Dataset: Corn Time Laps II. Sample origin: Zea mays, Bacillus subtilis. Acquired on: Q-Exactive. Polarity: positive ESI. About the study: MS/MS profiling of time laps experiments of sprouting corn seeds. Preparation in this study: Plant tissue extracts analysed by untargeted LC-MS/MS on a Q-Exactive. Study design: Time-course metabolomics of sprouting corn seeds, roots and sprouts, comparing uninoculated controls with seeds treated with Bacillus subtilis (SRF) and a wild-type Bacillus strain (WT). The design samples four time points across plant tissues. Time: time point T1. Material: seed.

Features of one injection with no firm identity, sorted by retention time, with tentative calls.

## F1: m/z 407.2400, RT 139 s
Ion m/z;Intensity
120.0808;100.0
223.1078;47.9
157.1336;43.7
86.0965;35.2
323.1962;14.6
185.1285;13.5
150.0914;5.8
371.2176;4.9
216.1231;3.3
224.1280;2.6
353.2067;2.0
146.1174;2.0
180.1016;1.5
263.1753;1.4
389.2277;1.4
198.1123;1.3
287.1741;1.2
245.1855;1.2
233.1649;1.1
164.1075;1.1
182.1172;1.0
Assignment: Small ions: 120.0808 C8H10N+, 86.0965 C5H12N+. Commonly read as 120.0808 (phenylalanine immonium), 86.0965 (leucine or isoleucine immonium), though other structures fit. Tentative formulas, best first: C18H35N2O8+, score 0.26.

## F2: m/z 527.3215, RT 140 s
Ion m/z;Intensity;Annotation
244.1291;100.0;C10H18N3O4+
147.0764;28.5;C5H11N2O3+
86.0965;27.6;C5H12N+
143.1180;11.2;C7H15N2O+
130.0500;7.2;C5H8NO3+
227.1025;7.1;
183.1492;7.0;C10H19N2O+
171.1127;6.0;C8H15N2O2+
357.2138;5.8;C16H29N4O5+ (loss of C8H14N2O2)
211.1440;5.6;C11H19N2O2+
229.1542;4.4;C11H21N2O3+
101.0709;3.3;
299.1722;2.3;
203.1019;2.2;
84.0444;2.2;
226.1189;2.1;
414.2388;1.6;
286.1764;1.6;
116.0706;1.5;
169.0971;1.5;
185.1290;1.5;
284.1966;1.4;
Assignment: C24H43N6O7+; most likely C24H42N6O7 as [M+H]+. No structure assigned. Likely class: Polypeptides. (p = 0.89)

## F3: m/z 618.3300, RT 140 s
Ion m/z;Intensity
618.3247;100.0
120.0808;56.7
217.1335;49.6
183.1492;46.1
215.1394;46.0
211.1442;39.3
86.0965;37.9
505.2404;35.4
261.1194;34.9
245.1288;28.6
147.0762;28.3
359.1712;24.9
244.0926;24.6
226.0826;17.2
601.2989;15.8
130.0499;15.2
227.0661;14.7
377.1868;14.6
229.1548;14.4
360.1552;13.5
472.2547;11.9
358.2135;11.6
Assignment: Small ions: 147.0762 C5H11N2O3+, 130.0499 C5H8NO3+, 120.0808 C8H10N+, 86.0965 C5H12N+. Commonly read as 120.0808 (phenylalanine immonium), 86.0965 (leucine or isoleucine immonium), though other structures fit.

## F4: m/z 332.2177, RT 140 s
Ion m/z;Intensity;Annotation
173.1284;100.0;C8H17N2O2+ (loss of C7H13NO3)
86.0965;43.4;C5H12N+
201.1233;23.6;C9H17N2O3+ (loss of C6H13NO2)
132.1018;7.5;C6H14NO2+
87.0553;7.1;C3H7N2O+
219.1340;5.3;C9H19N2O4+ (loss of C6H11NO)
128.1068;5.0;C7H14NO+
120.0810;2.2;
245.1860;1.3;
199.1804;1.2;
125.1076;1.0;
Assignment: Tentatively Ser-Ile-Leu, CCC(C)C(NC(=O)C(N)CO)C(=O)NC(CC(C)C)C(=O)O or a related isomer (C15H29N3O5, [M+H]+). Likely class: Carboxylic acids and derivatives. (p = 0.51).
Possible structures for C15H29N3O5 [M+H]+ (probability): Ser-Ile-Ile, CCC(C)C(NC(=O)C(NC(=O)C(N)CO)C(C)CC)C(=O)O, p=0.16; Ser-Ile-Leu, CCC(C)C(NC(=O)C(N)CO)C(=O)NC(CC(C)C)C(=O)O, p=0.10; Ser-Leu-Leu, CC(C)CC(NC(=O)C(CC(C)C)NC(=O)C(N)CO)C(=O)O, p=0.04; Ser-Leu-Ile, CCC(C)C(NC(=O)C(CC(C)C)NC(=O)C(N)CO)C(=O)O, p=0.04; not listed, p=0.66

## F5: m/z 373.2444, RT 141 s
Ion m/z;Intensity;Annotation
86.0965;100.0;C5H12N+
242.1500;37.8;C11H20N3O3+ (loss of C6H13NO2)
131.1179;24.2;C6H15N2O+
225.1235;11.8;C11H17N2O3+ (loss of C6H16N2O2)
197.1285;7.6;C10H17N2O2+ (loss of C7H16N2O3)
243.1341;6.4;C11H19N2O4+ (loss of C6H14N2O)
208.0966;6.3;
132.1020;5.7;C6H14NO2+
245.1859;4.1;C12H25N2O3+ (loss of C5H8N2O2)
196.1445;4.0;
84.0445;3.8;
260.1600;3.5;
214.1553;3.0;
101.0709;2.9;
147.0764;2.8;
129.0660;2.6;
157.1336;2.1;
83.0605;2.1;
355.2343;2.0;
373.2463;1.8;C17H33N4O5+ precursor
130.0500;1.8;
224.1388;1.4;
Assignment: Tentatively Gln-Leu-Ile, CCC(C)C(NC(=O)C(CC(C)C)NC(=O)C(N)CCC(N)=O)C(=O)O or a related isomer (C17H32N4O5, [M+H]+). (p = 0.51)

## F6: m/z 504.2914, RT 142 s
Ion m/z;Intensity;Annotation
420.2495;100.0;C22H34N3O5+ (loss of CH8O4)
468.2704;61.7;C23H38N3O7+ (loss of 2 H2O)
230.1388;60.3;C11H20NO4+
261.1595;32.2;C15H21N2O2+
164.1071;31.0;C10H14NO+
229.1547;25.4;C11H21N2O3+
450.2600;22.0;C23H36N3O6+ (loss of 3 H2O)
194.1175;18.7;C11H16NO2+
212.1283;18.3;C11H18NO3+
309.1802;15.5;C16H25N2O4+ (loss of C7H17NO5)
86.0965;11.8;C5H12N+
291.1696;11.3;
486.2805;10.1;C23H40N3O8+ (loss of H2O)
342.2391;8.8;C17H32N3O4+ (loss of C6H10O5)
504.2904;8.8;C23H42N3O9+ precursor
289.1546;6.7;
307.1653;6.1;
355.1866;6.0;C17H27N2O6+ (loss of C6H15NO3)
152.0708;5.6;C8H10NO2+
81.0336;4.9;C5H5O+
209.1286;4.9;C11H17N2O2+
283.1649;4.8;C14H23N2O4+
Assignment: Tentative composition C23H42N3O9+. (p = 0.56)

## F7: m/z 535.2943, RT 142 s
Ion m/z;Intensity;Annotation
147.0764;100.0;C5H11N2O3+
86.0965;84.2;C5H12N+
130.0499;42.1;C5H8NO3+
128.1069;36.8;C7H14NO+
120.0808;19.7;C8H10N+
241.1910;18.4;C13H25N2O2+
242.1498;18.2;C11H20N3O3+
212.1281;16.7;C11H18NO3+
260.1602;15.7;C11H22N3O4+
294.1445;13.3;C14H20N3O4+
84.0445;11.7;C4H6NO+
325.2124;11.7;C17H29N2O4+
132.1019;11.4;C6H14NO2+
251.1753;11.2;C14H23N2O2+
269.1854;8.7;C14H25N2O3+
415.2554;8.2;
194.1177;8.1;C11H16NO2+
101.0711;8.0;C4H9N2O+
230.1385;7.8;C11H20NO4+
199.1803;7.7;C11H23N2O+
223.1808;7.7;C13H23N2O+
197.1285;7.5;C10H17N2O2+
Assignment: Tentative composition C23H43N4O10+. (p = 0.58)

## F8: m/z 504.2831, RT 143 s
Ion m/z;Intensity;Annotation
504.2816;100.0;C25H38N5O6+ precursor
147.0764;84.1;C5H11N2O3+
120.0807;82.3;C8H10N+
217.1336;72.9;C13H17N2O+
294.1442;61.7;C14H20N3O4+
391.1976;57.4;C19H27N4O5+ (loss of C6H11NO)
211.1441;55.9;C11H19N2O2+
183.1492;55.8;C10H19N2O+
245.1283;43.3;C14H17N2O2+
86.0965;31.3;C5H12N+
130.0499;29.4;C5H8NO3+
229.1546;19.8;C11H21N2O3+
358.2125;19.4;C20H28N3O3+ (loss of C5H10N2O3)
277.1179;14.5;C14H17N2O4+
98.0600;9.9;C5H8NO+
165.1023;7.2;C9H13N2O+
126.0548;6.7;C6H8NO2+
84.0445;6.5;C4H6NO+
230.1390;5.8;
420.2502;5.1;C22H34N3O5+ (loss of C3H4N2O)
468.2703;4.8;
276.1346;4.6;C14H18N3O3+
Assignment: C25H38N5O6+; most likely C25H37N5O6 as [M+H]+. No structure assigned. A better scan would help confirm this. (p = 0.72)

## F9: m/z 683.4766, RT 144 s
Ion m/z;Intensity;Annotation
229.1547;100.0;C11H21N2O3+
342.2390;89.4;C17H32N3O4+
211.1441;23.4;C11H19N2O2+
183.1491;19.7;C10H19N2O+
86.0965;13.4;C5H12N+
212.1036;3.6;
213.1231;2.8;
126.0547;2.7;
98.0603;1.5;
132.1020;1.4;
195.0767;1.3;
675.4982;1.2;
120.0805;1.0;
136.0760;1.0;
Assignment: Tentative composition C34H63N6O8+. (p = 0.80)

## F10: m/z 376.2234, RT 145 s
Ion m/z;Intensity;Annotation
116.0705;100.0;C5H10NO2+
86.0965;83.9;C5H12N+
120.0807;81.9;C8H10N+
233.1647;62.5;C14H21N2O+ (loss of C6H9NO3)
261.1592;21.3;C15H21N2O2+ (loss of C5H9NO2)
263.1386;8.2;C14H19N2O3+ (loss of C6H11NO)
199.1803;2.6;
Assignment: Tentatively Leu-Phe-Pro, CC(C)CC(N)C(=O)NC(Cc1ccccc1)C(=O)N1CCCC1C(=O)O or a related isomer (C20H29N3O4, [M+H]+). Likely class: Carboxylic acids and derivatives. (p = 0.52).
Possible structures for C20H29N3O4 [M+H]+ (probability): Leu-Phe-Pro, CC(C)CC(N)C(=O)NC(Cc1ccccc1)C(=O)N1CCCC1C(=O)O, p=0.25; Ile-Phe-Pro, CCC(C)C(N)C(=O)NC(Cc1ccccc1)C(=O)N1CCCC1C(=O)O, p=0.09; Phe-Leu-Pro, CC(C)CC(NC(=O)C(N)Cc1ccccc1)C(=O)N1CCCC1C(=O)O, p=0.04; Phe-Ile-Pro, CCC(C)C(NC(=O)C(N)Cc1ccccc1)C(=O)N1CCCC1C(=O)O, p=0.04; not listed, p=0.58

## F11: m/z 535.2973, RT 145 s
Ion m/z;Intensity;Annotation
147.0764;100.0;C5H11N2O3+
86.0965;80.2;C5H12N+
128.1069;57.4;C7H14NO+
130.0499;39.4;C5H8NO3+
241.1910;29.4;C13H25N2O2+
212.1282;23.1;C11H18NO3+
260.1604;17.5;C11H22N3O4+
251.1749;15.8;C14H23N2O2+
325.2120;14.2;C17H29N2O4+
269.1858;12.4;C14H25N2O3+
84.0445;12.4;C4H6NO+
132.1019;12.3;C6H14NO2+
223.1800;10.7;C13H23N2O+
415.2565;10.5;
230.1390;10.3;C11H20NO4+
195.1852;8.4;C12H23N2+
239.1391;8.2;C12H19N2O3+
126.0549;8.1;C6H8NO2+
199.1805;7.6;C11H23N2O+
101.0711;7.3;C4H9N2O+
197.1290;7.1;C10H17N2O2+
194.1176;7.1;C11H16NO2+
Assignment: Tentative composition C23H43N4O10+. (p = 0.58)

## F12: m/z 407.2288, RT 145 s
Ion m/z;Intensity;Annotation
86.0965;100.0;C5H12N+
242.1497;29.5;C11H20N3O3+ (loss of C9H11NO2)
131.1179;25.5;C6H15N2O+
120.0807;24.6;C8H10N+
276.1339;18.1;C14H18N3O3+ (loss of C6H13NO2)
225.1233;12.2;C11H17N2O3+ (loss of C9H14N2O2)
166.0860;11.8;C9H12NO2+
277.1177;9.1;C14H17N2O4+ (loss of C6H14N2O)
231.1129;7.3;C13H15N2O2+ (loss of C7H16N2O3)
208.0969;6.6;C11H14NO3+ (loss of C9H17N3O2)
157.1337;5.3;C8H17N2O+
223.1079;5.2;C11H15N2O3+ (loss of C9H16N2O2)
84.0446;4.9;C4H6NO+
214.1553;4.0;
294.1443;3.9;
407.2319;3.8;C20H31N4O5+ precursor
83.0605;3.3;
196.1443;3.1;
101.0710;2.6;
129.0657;2.5;
147.0761;2.3;
197.1286;2.2;
Assignment: Tentatively Leu-Gln-Phe, CC(C)CC(N)C(=O)NC(CCC(N)=O)C(=O)NC(Cc1ccccc1)C(=O)O or a related isomer (C20H30N4O5, [M+H]+). (p = 0.52).
Possible structures for C20H30N4O5 [M+H]+ (probability): Leu-Gln-Phe, CC(C)CC(N)C(=O)NC(CCC(N)=O)C(=O)NC(Cc1ccccc1)C(=O)O, p=0.38; Ile-Gln-Phe, CCC(C)C(N)C(=O)NC(CCC(N)=O)C(=O)NC(Cc1ccccc1)C(=O)O, p=0.04; not listed, p=0.58

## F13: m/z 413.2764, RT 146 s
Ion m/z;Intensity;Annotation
86.0965;100.0;C5H12N+
185.1284;55.2;C9H17N2O2+
157.1336;52.0;C8H17N2O+
116.0705;36.1;C5H10NO2+
229.1546;27.2;C11H21N2O3+ (loss of C9H16N2O2)
298.2118;11.8;C15H28N3O3+ (loss of C5H9NO2)
253.1908;5.9;C14H25N2O2+ (loss of C6H12N2O3)
183.1489;1.4;
169.0973;1.3;
141.1020;1.1;
Assignment: Tentatively CCC(C)C(N)C(=O)NC(CC(C)C)C(=O)NC(C)C(=O)N1CCCC1C(=O)O or a related isomer (C20H36N4O5, [M+H]+). Likely class: Polypeptides. (p = 0.52)

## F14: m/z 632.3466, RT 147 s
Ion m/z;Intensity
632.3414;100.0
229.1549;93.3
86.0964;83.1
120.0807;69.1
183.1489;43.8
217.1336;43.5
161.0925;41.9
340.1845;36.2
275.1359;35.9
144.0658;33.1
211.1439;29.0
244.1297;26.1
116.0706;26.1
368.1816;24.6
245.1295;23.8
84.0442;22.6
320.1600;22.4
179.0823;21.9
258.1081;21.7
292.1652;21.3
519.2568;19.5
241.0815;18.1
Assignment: Small ions: 144.0658 C6H10NO3+, 120.0807 C8H10N+, 116.0706 C5H10NO2+, 86.0964 C5H12N+, 84.0442 C4H6NO+. Commonly read as 120.0807 (phenylalanine immonium), 86.0964 (leucine or isoleucine immonium), 84.0442 (glutamate or glutamine fragment), though other structures fit.

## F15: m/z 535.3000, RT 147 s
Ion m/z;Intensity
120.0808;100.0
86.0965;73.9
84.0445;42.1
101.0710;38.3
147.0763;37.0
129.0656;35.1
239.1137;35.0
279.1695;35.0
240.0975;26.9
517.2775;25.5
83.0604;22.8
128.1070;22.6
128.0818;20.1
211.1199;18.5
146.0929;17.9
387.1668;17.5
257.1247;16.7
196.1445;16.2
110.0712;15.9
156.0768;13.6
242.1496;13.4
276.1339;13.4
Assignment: Small ions: 147.0763 C5H11N2O3+, 129.0656 C5H9N2O2+, 120.0808 C8H10N+, 101.0710 C4H9N2O+, 86.0965 C5H12N+, 84.0445 C4H6NO+, 83.0604 C4H7N2+. Commonly read as 120.0808 (phenylalanine immonium), 86.0965 (leucine or isoleucine immonium), 84.0445 (glutamate or glutamine fragment), though other structures fit.
